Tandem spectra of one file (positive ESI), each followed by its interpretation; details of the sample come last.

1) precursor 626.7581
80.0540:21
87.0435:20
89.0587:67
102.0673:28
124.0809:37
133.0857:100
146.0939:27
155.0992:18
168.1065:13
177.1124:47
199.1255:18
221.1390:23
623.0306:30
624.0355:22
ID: By mass alone: 89.0587 C4H9O2+, 87.0435 C4H7O2+. Eluted at 282 s.

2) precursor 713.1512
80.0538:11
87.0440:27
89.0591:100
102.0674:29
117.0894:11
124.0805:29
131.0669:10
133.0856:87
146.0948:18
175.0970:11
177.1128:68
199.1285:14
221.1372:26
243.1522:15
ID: By mass alone: 89.0591 C4H9O2+, 87.0440 C4H7O2+. Eluted at 282 s.

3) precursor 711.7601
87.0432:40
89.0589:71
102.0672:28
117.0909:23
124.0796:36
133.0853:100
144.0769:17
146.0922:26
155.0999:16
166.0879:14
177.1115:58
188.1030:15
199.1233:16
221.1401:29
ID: By mass alone: 89.0589 C4H9O2+, 87.0432 C4H7O2+. Eluted at 285 s.

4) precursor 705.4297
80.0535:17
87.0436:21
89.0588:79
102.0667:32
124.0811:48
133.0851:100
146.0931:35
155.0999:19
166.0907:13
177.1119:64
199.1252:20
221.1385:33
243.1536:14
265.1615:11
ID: By mass alone: 89.0588 C4H9O2+, 87.0436 C4H7O2+. Eluted at 286 s.

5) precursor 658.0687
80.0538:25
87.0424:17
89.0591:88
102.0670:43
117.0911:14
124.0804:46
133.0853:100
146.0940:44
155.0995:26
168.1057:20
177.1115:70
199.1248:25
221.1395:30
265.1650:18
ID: By mass alone: 117.0911 C6H13O2+, 89.0591 C4H9O2+. Eluted at 286 s.

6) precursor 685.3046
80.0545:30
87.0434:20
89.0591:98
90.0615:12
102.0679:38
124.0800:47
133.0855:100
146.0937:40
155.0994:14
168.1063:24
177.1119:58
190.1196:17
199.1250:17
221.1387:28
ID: By mass alone: 89.0591 C4H9O2+, 87.0434 C4H7O2+. Eluted at 287 s.

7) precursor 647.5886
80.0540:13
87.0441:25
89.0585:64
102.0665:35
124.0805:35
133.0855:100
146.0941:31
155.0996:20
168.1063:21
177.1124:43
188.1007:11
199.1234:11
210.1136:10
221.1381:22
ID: By mass alone: 89.0585 C4H9O2+, 87.0441 C4H7O2+. Eluted at 289 s.

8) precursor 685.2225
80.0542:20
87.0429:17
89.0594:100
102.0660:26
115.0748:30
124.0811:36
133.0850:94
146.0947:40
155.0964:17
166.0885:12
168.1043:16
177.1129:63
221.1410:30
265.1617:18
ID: By mass alone: 89.0594 C4H9O2+, 87.0429 C4H7O2+. Eluted at 291 s.

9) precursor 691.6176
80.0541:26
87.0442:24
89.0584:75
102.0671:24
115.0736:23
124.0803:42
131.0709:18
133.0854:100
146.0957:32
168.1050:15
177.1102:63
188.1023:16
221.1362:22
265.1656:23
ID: By mass alone: 146.0957 C10H12N+, 131.0709 C6H11O3+, 87.0442 C4H7O2+. Eluted at 291 s.

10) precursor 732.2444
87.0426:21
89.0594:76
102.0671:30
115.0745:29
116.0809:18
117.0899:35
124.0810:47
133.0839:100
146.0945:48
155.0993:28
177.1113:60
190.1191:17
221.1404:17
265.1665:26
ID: By mass alone: 116.0809 C4H10N3O+, 89.0594 C4H9O2+. Eluted at 292 s.

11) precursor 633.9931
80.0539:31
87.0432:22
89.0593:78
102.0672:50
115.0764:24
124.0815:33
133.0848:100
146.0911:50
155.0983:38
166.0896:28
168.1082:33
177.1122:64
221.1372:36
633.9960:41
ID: By mass alone: 146.0911 C5H12N3O2+, 89.0593 C4H9O2+, 87.0432 C4H7O2+. Eluted at 292 s.

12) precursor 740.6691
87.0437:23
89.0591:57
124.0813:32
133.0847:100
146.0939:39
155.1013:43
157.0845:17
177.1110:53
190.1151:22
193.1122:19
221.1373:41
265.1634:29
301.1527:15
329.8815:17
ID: By mass alone: 89.0591 C4H9O2+, 87.0437 C4H7O2+. Eluted at 293 s.

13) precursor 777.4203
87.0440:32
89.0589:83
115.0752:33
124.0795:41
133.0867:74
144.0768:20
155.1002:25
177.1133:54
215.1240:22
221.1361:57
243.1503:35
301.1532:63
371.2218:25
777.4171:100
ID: By mass alone: 89.0589 C4H9O2+, 87.0440 C4H7O2+. Eluted at 296 s.

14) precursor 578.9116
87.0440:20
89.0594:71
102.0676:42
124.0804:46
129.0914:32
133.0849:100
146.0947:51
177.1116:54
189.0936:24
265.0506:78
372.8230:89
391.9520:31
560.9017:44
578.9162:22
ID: Precursor loses H2O to 560.9017. By mass alone: 129.0914 C7H13O2+, 89.0594 C4H9O2+, 87.0440 C4H7O2+. Eluted at 298 s.

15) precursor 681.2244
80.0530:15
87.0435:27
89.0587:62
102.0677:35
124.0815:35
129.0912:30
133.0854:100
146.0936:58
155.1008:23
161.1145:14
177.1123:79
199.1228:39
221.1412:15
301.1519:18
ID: By mass alone: 129.0912 C7H13O2+, 89.0587 C4H9O2+, 87.0435 C4H7O2+. Eluted at 298 s.

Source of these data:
Sample origin: Homo sapiens
MS platform: maXis
Study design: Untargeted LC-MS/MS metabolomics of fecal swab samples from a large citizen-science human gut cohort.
Preparation in this study: Dry fecal swabs extracted in 90% ethanol, resuspended in 50% methanol; reverse-phase C18 LC, positive electrospray, qTOF (maXis).
Run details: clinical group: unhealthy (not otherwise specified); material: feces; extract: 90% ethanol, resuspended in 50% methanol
Project: AmericanGut3K dataset
Accession: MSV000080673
